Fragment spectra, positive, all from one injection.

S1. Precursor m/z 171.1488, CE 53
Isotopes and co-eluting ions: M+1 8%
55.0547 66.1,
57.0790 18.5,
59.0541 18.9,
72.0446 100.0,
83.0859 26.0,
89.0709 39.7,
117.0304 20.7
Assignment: [M+H]+ of C9H18N2O; best candidate, uncertain: 3-Cyclohexyl-1,1-dimethylurea, CN(C)C(=O)NC1CCCCC1. (p = 0.51). Elutes at 1636 s.
Annotated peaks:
89.0709: C3H9N2O+ (loss of C6H10)
83.0859: C6H11+ (loss of C3H8N2O)
72.0446: C3H6NO+ (loss of C6H13N)
55.0547: C4H7+
Ranked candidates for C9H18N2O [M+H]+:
3-Cyclohexyl-1,1-dimethylurea, CN(C)C(=O)NC1CCCCC1: 0.51
something else: 0.49

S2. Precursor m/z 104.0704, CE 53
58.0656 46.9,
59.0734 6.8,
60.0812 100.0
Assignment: C4H10NO2+; most likely C4H9NO2 as [M+H]+. No structure assigned. (p = 0.74) The spectrum may be mixed. Elutes at 1636 s.
Annotated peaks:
60.0812: C3H10N+ (loss of CO2)
58.0656: C3H8N+ (loss of CH2O2)

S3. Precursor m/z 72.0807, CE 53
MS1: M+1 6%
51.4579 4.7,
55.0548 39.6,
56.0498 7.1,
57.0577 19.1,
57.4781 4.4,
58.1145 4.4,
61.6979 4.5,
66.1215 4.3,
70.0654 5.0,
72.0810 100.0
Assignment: Composition C4H10N+; not identified further. (p = 1.00). Elutes at 1636 s.
Annotated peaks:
72.0810: C4H10N+ (precursor)
56.0498: C3H6N+ (loss of CH4)
55.0548: C4H7+ (loss of NH3)

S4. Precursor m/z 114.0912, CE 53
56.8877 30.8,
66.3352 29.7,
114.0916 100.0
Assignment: Best ion formula, uncertain: C6H12NO+. A better scan would help confirm this. The spectrum may be mixed. Elutes at 1637 s.

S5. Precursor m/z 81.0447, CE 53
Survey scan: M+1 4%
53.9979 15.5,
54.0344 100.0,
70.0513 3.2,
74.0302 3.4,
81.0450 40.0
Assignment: C4H5N2+; most likely C4H4N2 as [M+H]+. No structure assigned. (p = 0.75). Elutes at 1639 s.
Annotated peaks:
81.0450: C4H5N2+ (precursor)
54.0344: C3H4N+ (loss of HCN)
Ranked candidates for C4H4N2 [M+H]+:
Pyrimidine, c1cncnc1: 0.08
Pyrazine, c1cnccn1: 0.08
something else: 0.84

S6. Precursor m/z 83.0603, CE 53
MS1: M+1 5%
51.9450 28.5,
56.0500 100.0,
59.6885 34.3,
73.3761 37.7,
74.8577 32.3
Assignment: Composition C4H7N2+; not identified further. A better scan would help confirm this. Much of the strong signal is not assigned to this ion. Elutes at 1639 s.

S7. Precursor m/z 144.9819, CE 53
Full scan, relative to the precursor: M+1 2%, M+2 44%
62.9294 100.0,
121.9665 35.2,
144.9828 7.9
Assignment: Reads as inorganic or metal-containing ion. (p = 0.80). Elutes at 1639 s.

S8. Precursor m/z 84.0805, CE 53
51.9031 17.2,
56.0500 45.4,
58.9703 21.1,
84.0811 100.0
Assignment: C5H10N+; most likely C5H9N as [M+H]+. No structure assigned. (p = 0.77) The spectrum may be mixed. Elutes at 1639 s.
Annotated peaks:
84.0811: C5H10N+ (precursor)
56.0500: C3H6N+ (loss of C2H4)
Ranked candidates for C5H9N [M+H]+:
Pentanenitrile, CCCCC#N: 0.33
2-Methylbutyronitrile, CCC(C)C#N: 0.04
something else: 0.63

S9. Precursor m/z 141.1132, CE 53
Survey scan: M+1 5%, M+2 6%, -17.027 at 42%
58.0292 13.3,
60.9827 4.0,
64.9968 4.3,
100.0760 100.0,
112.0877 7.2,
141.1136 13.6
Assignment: Best ion formula, uncertain: C6H13N4+. Much of the strong signal is not assigned to this ion. Elutes at 1640 s.

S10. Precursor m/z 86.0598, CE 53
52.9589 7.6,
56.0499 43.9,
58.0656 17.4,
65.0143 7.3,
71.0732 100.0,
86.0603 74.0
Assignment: C4H8NO+; most likely C4H7NO as [M+H]+. No structure assigned. The spectrum may be mixed. Elutes at 1640 s.

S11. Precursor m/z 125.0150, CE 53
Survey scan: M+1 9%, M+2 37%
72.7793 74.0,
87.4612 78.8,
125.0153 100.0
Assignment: Best ion formula, uncertain: C7H6Cl+. Possibly formed in the source. Elutes at 1640 s.

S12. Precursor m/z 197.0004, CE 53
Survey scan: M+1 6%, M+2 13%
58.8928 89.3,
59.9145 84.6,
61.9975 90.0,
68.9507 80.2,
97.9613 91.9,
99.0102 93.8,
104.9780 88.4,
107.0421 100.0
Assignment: Reads as inorganic or metal-containing ion. (p = 0.65). Elutes at 1640 s.

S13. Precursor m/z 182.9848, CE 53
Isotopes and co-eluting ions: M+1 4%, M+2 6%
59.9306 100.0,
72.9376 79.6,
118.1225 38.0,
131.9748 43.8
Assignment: Reads as inorganic or metal-containing ion. (p = 0.65). Elutes at 1642 s.

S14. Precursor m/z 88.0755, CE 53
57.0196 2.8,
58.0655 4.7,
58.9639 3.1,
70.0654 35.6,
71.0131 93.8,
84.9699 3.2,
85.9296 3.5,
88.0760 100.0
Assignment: C4H10NO+; most likely C4H9NO as [M+H]+. No structure assigned. The spectrum may be mixed. Elutes at 1643 s.

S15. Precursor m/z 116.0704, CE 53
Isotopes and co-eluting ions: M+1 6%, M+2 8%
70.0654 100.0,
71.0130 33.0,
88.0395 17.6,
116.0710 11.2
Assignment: [M+H]+ of C5H9NO2; best candidate, uncertain: Proline, O=C(O)C1CCCN1. Class: Carboxylic acids and derivatives. (p = 0.59). Elutes at 1643 s.
Annotated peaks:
116.0710: C5H10NO2+ (precursor)
88.0395: C3H6NO2+ (loss of C2H4)
71.0130: C3H3O2+ (loss of C2H7N)
70.0654: C4H8N+ (loss of CH2O2)
Ranked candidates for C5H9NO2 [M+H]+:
Proline, O=C(O)C1CCCN1: 0.59
something else: 0.41

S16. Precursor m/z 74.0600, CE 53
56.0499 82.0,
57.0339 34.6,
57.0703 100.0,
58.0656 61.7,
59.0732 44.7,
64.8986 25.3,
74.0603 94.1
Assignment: Best ion formula, uncertain: C3H8NO+. The call may need more than this one scan. The spectrum may be mixed. Elutes at 1643 s.

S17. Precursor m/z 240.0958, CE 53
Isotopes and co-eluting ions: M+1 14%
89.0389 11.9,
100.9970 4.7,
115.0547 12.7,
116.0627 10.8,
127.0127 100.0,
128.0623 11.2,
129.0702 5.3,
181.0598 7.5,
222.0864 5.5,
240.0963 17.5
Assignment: Composition C13H17ClNO+; not identified further. The selected precursor is its M+2 isotope peak. Elutes at 1646 s.

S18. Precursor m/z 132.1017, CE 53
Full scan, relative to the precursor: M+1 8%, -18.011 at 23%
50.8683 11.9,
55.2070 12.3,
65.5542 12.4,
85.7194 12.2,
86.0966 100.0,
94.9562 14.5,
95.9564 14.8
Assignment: C6H14NO2+; most likely C6H13NO2 as [M+H]+. No structure assigned. Class: Carboxylic acids and derivatives. (p = 0.77). Elutes at 1646 s.
Annotated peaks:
86.0966: C5H12N+ (loss of CH2O2)
Ranked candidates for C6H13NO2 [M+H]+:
Isoleucine, CCC(C)C(N)C(=O)O: 0.27
Leucine, CC(C)CC(N)C(=O)O: 0.06
something else: 0.67

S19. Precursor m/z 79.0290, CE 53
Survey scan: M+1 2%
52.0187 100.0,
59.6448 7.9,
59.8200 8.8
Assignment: C4H3N2+; most likely C4H2N2 as [M+H]+. No structure assigned. A better scan would help confirm this. (p = 0.83). Elutes at 1646 s.
Annotated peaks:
52.0187: C3H2N+ (loss of HCN)
Ranked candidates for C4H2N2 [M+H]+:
fumaronitrile, N#CC=CC#N: 0.10
2,6-diazabicyclo[2.2.0]hexa-1(6),2,4-triene, c1nc2ncc1-2: 0.03
something else: 0.87

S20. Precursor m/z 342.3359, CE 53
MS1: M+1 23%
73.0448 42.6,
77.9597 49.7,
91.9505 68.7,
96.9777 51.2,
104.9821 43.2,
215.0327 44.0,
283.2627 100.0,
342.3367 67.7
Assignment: Best ion formula, uncertain: C21H44NO2+. Much of the strong signal is not assigned to this ion. Elutes at 1647 s.

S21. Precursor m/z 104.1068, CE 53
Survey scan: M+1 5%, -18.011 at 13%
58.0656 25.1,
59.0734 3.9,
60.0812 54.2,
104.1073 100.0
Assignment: [M]+ of C5H14NO; best candidate, uncertain: Choline, C[N+](C)(C)CCO. Class: Organonitrogen compounds. (p = 0.67). Elutes at 1649 s.
Annotated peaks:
104.1073: C5H14NO+ (precursor)
60.0812: C3H10N+ (loss of C2H4O)
58.0656: C3H8N+ (loss of C2H6O)
Ranked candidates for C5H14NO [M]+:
Choline, C[N+](C)(C)CCO: 0.67
something else: 0.33

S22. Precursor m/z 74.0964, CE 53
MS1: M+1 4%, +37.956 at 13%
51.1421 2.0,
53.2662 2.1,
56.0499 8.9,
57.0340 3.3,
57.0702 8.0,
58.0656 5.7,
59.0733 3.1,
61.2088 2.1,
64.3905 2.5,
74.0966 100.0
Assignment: Composition C4H12N+; not identified further. Elutes at 1649 s.

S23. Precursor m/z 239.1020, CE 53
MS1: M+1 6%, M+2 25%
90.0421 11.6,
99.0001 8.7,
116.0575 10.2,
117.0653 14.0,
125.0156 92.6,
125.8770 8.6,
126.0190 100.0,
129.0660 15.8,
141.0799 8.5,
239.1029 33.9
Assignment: Composition C13H17ClNO+; not identified further. The selected precursor is its M+1 isotope peak. Elutes at 1649 s.

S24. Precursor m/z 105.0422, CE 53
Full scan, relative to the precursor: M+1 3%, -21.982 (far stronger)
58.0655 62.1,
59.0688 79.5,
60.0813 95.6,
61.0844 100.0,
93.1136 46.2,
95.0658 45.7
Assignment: Composition C4H6N2Na+; not identified further. This ion alone may not settle the call. Much of the strong signal is not assigned to this ion. Elutes at 1649 s.

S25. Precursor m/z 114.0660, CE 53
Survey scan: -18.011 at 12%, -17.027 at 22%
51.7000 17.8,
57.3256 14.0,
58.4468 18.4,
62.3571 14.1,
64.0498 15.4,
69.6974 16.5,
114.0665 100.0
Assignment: Composition C4H8N3O+; not identified further. A better scan would help confirm this. Elutes at 1650 s.

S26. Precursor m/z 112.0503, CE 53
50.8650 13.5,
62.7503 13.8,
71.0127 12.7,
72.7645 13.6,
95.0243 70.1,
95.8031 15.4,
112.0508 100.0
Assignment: C4H6N3O+; most likely C4H5N3O as [M+H]+. No structure assigned. A better scan would help confirm this. (p = 0.82). Elutes at 1650 s.
Annotated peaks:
112.0508: C4H6N3O+ (precursor)
95.0243: C4H3N2O+ (loss of NH3)
Ranked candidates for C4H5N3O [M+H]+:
Cytosine, N=c1ccnc(O)[nH]1: 0.25
1,4-dihydro-1,3,5-triazine-4-carbaldehyde, O=CC1N=CNC=N1: 0.03
something else: 0.72

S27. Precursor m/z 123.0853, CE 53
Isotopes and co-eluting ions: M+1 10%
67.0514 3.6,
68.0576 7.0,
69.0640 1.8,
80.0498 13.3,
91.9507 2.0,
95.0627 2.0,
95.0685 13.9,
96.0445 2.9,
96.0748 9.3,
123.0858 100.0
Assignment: Mass differences fit HCN to 96.0748. Elutes at 1652 s.

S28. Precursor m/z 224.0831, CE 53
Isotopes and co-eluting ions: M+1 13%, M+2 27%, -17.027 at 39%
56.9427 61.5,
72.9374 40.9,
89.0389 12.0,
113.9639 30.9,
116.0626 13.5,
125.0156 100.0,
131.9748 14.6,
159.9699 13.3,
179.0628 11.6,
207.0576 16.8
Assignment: Composition C12H15ClNO+; not identified further. Much of the strong signal is not assigned to this ion. Elutes at 1653 s.

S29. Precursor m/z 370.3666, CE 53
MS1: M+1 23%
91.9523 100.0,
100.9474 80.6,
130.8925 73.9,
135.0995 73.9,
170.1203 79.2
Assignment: Best ion formula, uncertain: C23H48NO2+. A better scan would help confirm this. Much of the strong signal is not assigned to this ion. Elutes at 1653 s.

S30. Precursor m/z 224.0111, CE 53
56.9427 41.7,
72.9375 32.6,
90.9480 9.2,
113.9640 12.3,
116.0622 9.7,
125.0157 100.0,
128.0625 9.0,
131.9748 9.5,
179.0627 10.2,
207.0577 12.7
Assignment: Unassigned. The spectrum may be mixed. Elutes at 1653 s.

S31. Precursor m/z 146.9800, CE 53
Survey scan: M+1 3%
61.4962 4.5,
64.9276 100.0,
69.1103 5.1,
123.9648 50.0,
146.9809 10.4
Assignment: Reads as inorganic or metal-containing ion. (p = 0.80). Elutes at 1656 s.

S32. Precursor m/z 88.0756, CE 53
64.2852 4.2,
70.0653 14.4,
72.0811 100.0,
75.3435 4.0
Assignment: C4H10NO+; most likely C4H9NO as [M+H]+. No structure assigned. The spectrum may be mixed. Elutes at 1656 s.

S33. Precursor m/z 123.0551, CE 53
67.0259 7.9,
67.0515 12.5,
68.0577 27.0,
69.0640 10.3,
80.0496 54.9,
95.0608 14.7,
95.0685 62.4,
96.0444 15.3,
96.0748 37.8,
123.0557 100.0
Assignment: Composition C6H7N2O+; not identified further. The spectrum may be mixed. Elutes at 1656 s.

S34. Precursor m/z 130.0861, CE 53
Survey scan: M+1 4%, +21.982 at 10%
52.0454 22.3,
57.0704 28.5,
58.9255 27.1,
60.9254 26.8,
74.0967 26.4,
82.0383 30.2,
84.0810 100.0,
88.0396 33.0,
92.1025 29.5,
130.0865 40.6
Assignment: C6H12NO2+; most likely C6H11NO2 as [M+H]+. No structure assigned. Class: Carboxylic acids and derivatives. (p = 0.70). Elutes at 1656 s.
Annotated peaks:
130.0865: C6H12NO2+ (precursor)
88.0396: C3H6NO2+ (loss of C3H6)
84.0810: C5H10N+ (loss of CH2O2)
74.0967: C4H12N+ (loss of C2O2)
57.0704: C4H9+ (loss of C2H3NO2)

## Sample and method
Species: Rattus norvegicus
Mass spectrometer: Thermo Q Exactive Orbitrap
Dose: 15 mg/kg/day
Time: 3 weeks treatment
Material: serum
Health: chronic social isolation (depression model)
Treatment: fluoxetine
This injection: group: Chronic social isolation
Project: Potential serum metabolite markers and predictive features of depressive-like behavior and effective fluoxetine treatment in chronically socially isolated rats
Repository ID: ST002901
